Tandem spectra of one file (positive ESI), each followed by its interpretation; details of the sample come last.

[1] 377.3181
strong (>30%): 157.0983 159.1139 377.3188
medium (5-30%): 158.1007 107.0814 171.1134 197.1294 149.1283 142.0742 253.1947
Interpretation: Best ion formula, uncertain: C28H41+. This scan alone may not settle the call. Some main peaks are unassigned, so the spectrum may be mixed. tR 431 s.

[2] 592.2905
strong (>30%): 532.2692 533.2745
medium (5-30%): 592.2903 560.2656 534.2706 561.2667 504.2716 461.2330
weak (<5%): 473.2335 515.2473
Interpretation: Likely formula C35H37N5O4 ([M+H]+, ion C35H38N5O4+). Likely class: Tetrapyrroles and derivatives. Estimated probability 0.73. tR 433 s.
Peak assignments: 592.2903 precursor; 560.2656 C34H34N5O3+ (CH4O lost); 532.2692 C33H34N5O2+ (C2H4O2 lost); 473.2335 C31H29N4O+ (C4H9NO3 lost); 461.2330 C30H29N4O+ (C5H9NO3 lost)

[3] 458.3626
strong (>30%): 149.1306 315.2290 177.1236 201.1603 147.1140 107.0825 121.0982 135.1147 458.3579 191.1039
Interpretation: No annotation. tR 437 s.

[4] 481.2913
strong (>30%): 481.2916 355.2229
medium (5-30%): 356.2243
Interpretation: Likely formula C28H42O5 ([M+Na]+, ion C28H42NaO5+). Likely class: Prenol lipids. Estimated probability 0.83. tR 438 s.
Structure candidates for C28H42O5 [M+Na]+, most likely first: 0.30 Chaxine B, CC(C)C(C)C=CC(C)C1CCC2C(=CC(=O)OC3(C)CCC(O)CC3=O)C(=O)CCC21C; 0.05 CC(C)C(C)C=CC(C)C1CCC2C(=CC(=O)OC3CCC(C)(O)C(=O)C3)C(=O)CCC21C; 0.65 not listed
Peak assignments: 481.2916 precursor; 355.2229 C21H32NaO3+ (C7H10O2 lost)

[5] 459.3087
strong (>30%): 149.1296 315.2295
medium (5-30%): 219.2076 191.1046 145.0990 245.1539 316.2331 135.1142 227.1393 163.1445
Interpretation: Best ion formula, uncertain: C28H43O5+. This scan alone may not settle the call. Some main peaks are unassigned, so the spectrum may be mixed. tR 438 s.

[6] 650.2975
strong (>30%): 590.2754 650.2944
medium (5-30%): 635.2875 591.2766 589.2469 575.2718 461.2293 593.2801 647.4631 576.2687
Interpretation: Best ion formula, uncertain: C37H40N5O6+. This scan alone may not settle the call. Estimated probability 0.78. tR 442 s.
Peak assignments: 650.2944 precursor; 590.2754 C35H36N5O4+ (C2H4O2 lost); 589.2469 C35H33N4O5+ (C2H7NO lost)

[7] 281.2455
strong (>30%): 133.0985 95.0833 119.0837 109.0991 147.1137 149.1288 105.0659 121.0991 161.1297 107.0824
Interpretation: No annotation. tR 444 s.

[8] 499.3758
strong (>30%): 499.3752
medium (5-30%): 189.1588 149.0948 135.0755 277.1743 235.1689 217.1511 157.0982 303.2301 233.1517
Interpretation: Best ion formula, uncertain: C32H51O4+. This scan alone may not settle the call. tR 449 s.

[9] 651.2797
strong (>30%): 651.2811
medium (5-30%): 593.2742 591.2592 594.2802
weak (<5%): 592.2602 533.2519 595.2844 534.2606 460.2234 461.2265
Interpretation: Best ion formula, uncertain: C37H39N4O7+. This scan alone may not settle the call. Estimated probability 0.75. tR 454 s.
Peak assignments: 593.2742 C35H37N4O5+ (C2H2O2 lost); 591.2592 C35H35N4O5+ (C2H4O2 lost); 460.2234 C27H30N3O4+ (C10H9NO3 lost)

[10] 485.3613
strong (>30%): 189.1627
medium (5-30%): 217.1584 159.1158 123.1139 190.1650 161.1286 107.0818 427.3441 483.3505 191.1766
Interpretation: Composition C31H49O4+; not identified further. tR 457 s.

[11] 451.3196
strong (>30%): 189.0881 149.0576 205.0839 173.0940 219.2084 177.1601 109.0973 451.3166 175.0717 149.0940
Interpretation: No confident match or formula. tR 463 s.

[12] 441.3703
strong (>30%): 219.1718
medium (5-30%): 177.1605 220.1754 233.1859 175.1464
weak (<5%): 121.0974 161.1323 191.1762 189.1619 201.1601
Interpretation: Composition C30H49O2+; not identified further. This scan alone may not settle the call. Some main peaks are unassigned, so the spectrum may be mixed. tR 465 s.

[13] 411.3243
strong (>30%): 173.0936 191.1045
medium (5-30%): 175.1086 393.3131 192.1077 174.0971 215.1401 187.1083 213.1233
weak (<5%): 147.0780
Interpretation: Composition C28H43O2+; not identified further. This scan alone may not settle the call. Some main peaks are unassigned, so the spectrum may be mixed. tR 466 s.

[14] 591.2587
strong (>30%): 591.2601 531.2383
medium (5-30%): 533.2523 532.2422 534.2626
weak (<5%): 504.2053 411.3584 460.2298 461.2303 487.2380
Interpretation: Best ion formula, uncertain: C35H35N4O5+. This scan alone may not settle the call. Estimated probability 0.77. tR 468 s.
Peak assignments: 591.2601 precursor; 534.2626 C33H34N4O3+•; 533.2523 C33H33N4O3+ (C2H2O2 lost); 531.2383 C33H31N4O3+ (C2H4O2 lost); 487.2380 C33H31N2O2+ (C2H4N2O3 lost)

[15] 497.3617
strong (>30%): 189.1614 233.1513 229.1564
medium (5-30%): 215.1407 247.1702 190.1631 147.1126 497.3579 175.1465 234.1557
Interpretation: Composition C32H49O4+; not identified further. This scan alone may not settle the call. Some main peaks are unassigned, so the spectrum may be mixed. tR 469 s.

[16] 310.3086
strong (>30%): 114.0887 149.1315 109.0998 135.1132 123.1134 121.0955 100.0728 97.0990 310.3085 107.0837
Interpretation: Best ion formula, uncertain: C20H40NO+. Some main peaks are unassigned, so the spectrum may be mixed. tR 473 s.

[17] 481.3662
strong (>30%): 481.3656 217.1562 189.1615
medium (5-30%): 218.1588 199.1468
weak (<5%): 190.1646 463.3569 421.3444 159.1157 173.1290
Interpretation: Composition C32H49O3+; not identified further. This scan alone may not settle the call. Some main peaks are unassigned, so the spectrum may be mixed. tR 476 s.

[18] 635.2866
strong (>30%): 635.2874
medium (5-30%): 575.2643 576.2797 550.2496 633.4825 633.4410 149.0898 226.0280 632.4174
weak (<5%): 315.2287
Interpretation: Best ion formula, uncertain: C37H39N4O6+. This scan alone may not settle the call. tR 476 s.

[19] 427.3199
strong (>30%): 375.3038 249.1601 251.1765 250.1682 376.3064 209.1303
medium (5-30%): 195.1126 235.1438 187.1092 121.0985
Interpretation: Best ion formula, uncertain: C28H43O3+. This scan alone may not settle the call. Some main peaks are unassigned, so the spectrum may be mixed. tR 478 s.

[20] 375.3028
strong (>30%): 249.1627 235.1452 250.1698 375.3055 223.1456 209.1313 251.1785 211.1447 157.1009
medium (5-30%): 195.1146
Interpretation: Best ion formula, uncertain: C28H39+. This scan alone may not settle the call. Some main peaks are unassigned, so the spectrum may be mixed. tR 479 s.

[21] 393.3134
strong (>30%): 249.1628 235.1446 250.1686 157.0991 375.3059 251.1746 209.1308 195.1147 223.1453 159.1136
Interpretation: No annotation. tR 479 s.

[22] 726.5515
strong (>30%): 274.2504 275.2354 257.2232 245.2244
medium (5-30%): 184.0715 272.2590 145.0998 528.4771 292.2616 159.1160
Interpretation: Likely formula C41H75NO9 ([M+H]+, ion C41H76NO9+). tR 480 s.

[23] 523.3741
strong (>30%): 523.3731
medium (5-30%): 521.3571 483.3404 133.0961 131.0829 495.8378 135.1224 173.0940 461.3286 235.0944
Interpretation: Best ion formula, uncertain: C32H52NaO4+. tR 484 s.

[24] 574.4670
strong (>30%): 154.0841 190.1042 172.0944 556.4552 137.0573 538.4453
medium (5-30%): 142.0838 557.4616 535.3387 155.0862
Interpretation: Mass differences fit H2O to 556.4552, 2 H2O to 538.4453. tR 486 s.

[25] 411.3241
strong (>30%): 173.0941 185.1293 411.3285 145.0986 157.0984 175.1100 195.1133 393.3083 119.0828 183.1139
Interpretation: Ranked ion formulas (unconfirmed): C26H44NaO2+ (82% of fragment height). tR 487 s.

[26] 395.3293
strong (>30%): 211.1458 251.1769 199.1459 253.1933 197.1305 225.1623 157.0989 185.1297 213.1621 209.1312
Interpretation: Best ion formula, uncertain: C28H43O+. This ion alone may not settle the call. Some main peaks are unassigned, so the spectrum may be mixed. tR 488 s.

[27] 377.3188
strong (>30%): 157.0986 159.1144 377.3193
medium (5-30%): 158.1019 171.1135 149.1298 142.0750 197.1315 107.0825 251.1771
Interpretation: Best ion formula, uncertain: C28H41+. This scan alone may not settle the call. Some main peaks are unassigned, so the spectrum may be mixed. tR 488 s.

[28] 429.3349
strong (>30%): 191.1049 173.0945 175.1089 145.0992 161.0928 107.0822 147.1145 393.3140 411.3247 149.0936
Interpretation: Composition C28H45O3+; not identified further. This scan alone may not settle the call. Some main peaks are unassigned, so the spectrum may be mixed. tR 488 s.

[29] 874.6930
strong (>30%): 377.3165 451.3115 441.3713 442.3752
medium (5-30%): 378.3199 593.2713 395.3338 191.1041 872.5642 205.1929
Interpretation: Best ion formula, uncertain: C56H92NO6+. tR 489 s.

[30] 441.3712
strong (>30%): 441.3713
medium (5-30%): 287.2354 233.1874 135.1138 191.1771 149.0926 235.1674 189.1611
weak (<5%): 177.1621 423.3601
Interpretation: Composition C30H49O2+; not identified further. This scan alone may not settle the call. tR 491 s.

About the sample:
Source: Atta texana
MS platform: maXis
Sample metadata: extract: dichloromethane-methanol (2:1); setting: fungus garden layer B; method: C18 reversed phase LC, maXis Q-TOF, ESI positive; material: fungus garden
Title: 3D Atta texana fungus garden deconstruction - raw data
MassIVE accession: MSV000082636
